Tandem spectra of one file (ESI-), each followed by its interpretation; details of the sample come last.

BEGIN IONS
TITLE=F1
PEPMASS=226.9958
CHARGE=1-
57.0334 19 C3H5O-
71.0127 8 C3H3O2-
85.0284 16 C4H5O2-
99.0077 100 C4H3O3-
111.0077 47 C5H3O3-
112.9870 56 C4HO4-
129.0183 29 C5H5O4- (loss of CH3ClO3)
173.0084 39 C6H5O6- (loss of H3ClO)
208.9573 9
226.9958 10 C6H8ClO7- (precursor)
END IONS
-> Ion C6H8ClO7-, likely [M-H]- of C6H9ClO7; structure open. Estimated probability 0.81. RT 7.8 min. Energy setting: 30.
Possible structures (probability): O=C1OC(C(O)CO)C2(O)OC12O as [M+Cl]-, p=8% | 5-[(1S)-1,2-dihydroxyethyl]-4-hydroperoxyoxolane-2,3-dione, O=C1OC(C(O)CO)C(OO)C1=O as [M+Cl]-, p=7% | 5-[(1S)-1,2-dihydroxyethyl]-3,3-dihydroxyoxolane-2,4-dione, O=C1OC(C(O)CO)C(=O)C1(O)O as [M+Cl]-, p=6% | O=C(O)C(O)C(O)C(Cl)C(O)C(=O)O as [M-H]- (in silico), p=4% | none of these, p=75%

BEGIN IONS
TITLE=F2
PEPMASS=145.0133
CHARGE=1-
59.0127 24 C2H3O2- (loss of C3H2O3)
71.0128 100 C3H3O2- (loss of C2H2O3)
87.0077 28 C3H3O3- (loss of C2H2O2)
99.0805 37
101.0602 29
101.0708 25
115.0027 65 C4H3O4- (loss of CH2O)
126.9913 33
127.0025 28 C5H3O4- (loss of H2O)
145.0139 96 C5H5O5- (precursor)
END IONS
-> Best ion formula, uncertain: C5H5O5-. A better scan would help confirm this. Estimated probability 0.81. RT 7.8 min. Energy setting: 30.

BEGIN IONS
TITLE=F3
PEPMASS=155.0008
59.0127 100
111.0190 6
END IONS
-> Candidate ion formulas, none certain: C3H7O5S- 0.17. RT 7.8 min. Energy setting: 30.

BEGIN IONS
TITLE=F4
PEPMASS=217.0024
59.0127 100 C2H3O2-
89.0233 71 C3H5O3-
114.9352 5
116.9334 11
174.9917 48 C2H7O7S- (loss of C2H2O)
217.0025 38 C4H9O8S- (precursor)
END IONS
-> Ion C4H9O8S-, likely [M+HCOO]- of C3H8O6S; structure open. This ion alone may not settle the call. Estimated probability 0.86. RT 7.8 min. Energy setting: 30.

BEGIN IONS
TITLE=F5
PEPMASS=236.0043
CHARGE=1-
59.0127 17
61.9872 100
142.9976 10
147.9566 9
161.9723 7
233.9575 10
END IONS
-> Candidate ion formulas, none certain: C6H6NO9- 0.81; C7H10NO4S2- 0.19. Under C6H6NO9-: fragment formulas: 142.9976 C5H3O5-, 59.0127 C2H3O2-. RT 7.8 min. Energy setting: 30.

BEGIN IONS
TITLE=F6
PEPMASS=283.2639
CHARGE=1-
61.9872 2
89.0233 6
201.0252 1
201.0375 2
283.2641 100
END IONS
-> Best ion formula, uncertain: C18H35O2-. RT 7.8 min. Energy setting: 30.

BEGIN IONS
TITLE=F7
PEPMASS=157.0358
57.9746 7
59.0127 100 C2H3O2- (loss of C2H2N4O)
89.0234 7
97.0033 35 C3HN2O2- (loss of CH4N2O)
112.9214 4
114.0299 32 C3H4N3O2- (loss of HNCO)
140.0092 3
157.0357 10 C4H5N4O3- (precursor)
END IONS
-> [M-H]- of C4H6N4O3, probably Allantoin, NC(=O)NC1N=C(O)N=C1O. Estimated probability 0.80. RT 7.8 min. Energy setting: 30.
Possible structures for C4H6N4O3 [M-H]- (probability): Allantoin, NC(=O)NC1N=C(O)N=C1O, p=80% | (5-hydroxy-2-oxo-1H-imidazol-3-yl)urea, NC(=O)Nn1cc(O)[nH]c1=O, p=3% | none of these, p=17%

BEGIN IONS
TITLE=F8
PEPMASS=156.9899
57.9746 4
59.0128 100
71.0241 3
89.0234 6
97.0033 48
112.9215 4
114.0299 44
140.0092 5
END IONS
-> Mass differences fit H3PO4 to 59.0128. The spectrum may be mixed. RT 7.8 min. Energy setting: 30.

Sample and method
Organism: Mus musculus
Instrument: Thermo Q Exactive HF-X Orbitrap
Treatment: fed (control)
Genotype: wild type
Extract: acetonitrile/methanol/water 4/4/2
Material: Liver
Method: HILIC negative mode
Study: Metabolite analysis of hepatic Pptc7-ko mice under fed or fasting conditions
